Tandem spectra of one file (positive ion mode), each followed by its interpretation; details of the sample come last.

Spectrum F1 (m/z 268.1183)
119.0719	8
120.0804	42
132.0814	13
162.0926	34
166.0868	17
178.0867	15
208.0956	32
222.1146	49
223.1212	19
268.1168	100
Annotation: Likely formula C13H17NO5 ([M+H]+, ion C13H18NO5+). Class: Carboxylic acids and derivatives. Estimated probability 0.95. RT 0.6 min.
Assigned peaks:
120.0804 C8H10N+
132.0814 C9H10N+
162.0926 C10H12NO+
166.0868 C9H12NO2+
178.0867 C10H12NO2+ (C3H6O3 lost)
208.0956 C11H14NO3+ (C2H4O2 lost)
268.1168 C13H18NO5+ (precursor)
Chance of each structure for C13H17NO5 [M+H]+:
O=C(O)C(O)CCNC(Cc1ccccc1)C(=O)O (in silico): 0.08
O=C(O)CC(O)CNC(Cc1ccccc1)C(=O)O (in silico): 0.04
other: 0.88

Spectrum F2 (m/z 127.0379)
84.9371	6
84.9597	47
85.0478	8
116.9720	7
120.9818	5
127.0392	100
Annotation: Reads as inorganic or metal-containing ion. A better scan would help confirm this. Estimated probability 0.65. RT 0.7 min.

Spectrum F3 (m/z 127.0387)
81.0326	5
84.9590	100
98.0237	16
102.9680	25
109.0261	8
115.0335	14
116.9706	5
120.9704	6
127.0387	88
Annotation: Reads as inorganic or metal-containing ion. Estimated probability 0.80. RT 0.7 min.

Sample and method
Organism: Homo sapiens
MS platform: impact
Extract: ethanol-water (9:1)
Material: feces
Time: day 0
Clinical group: healthy
Method: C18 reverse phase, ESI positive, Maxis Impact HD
Dataset: Malawi Legume Study
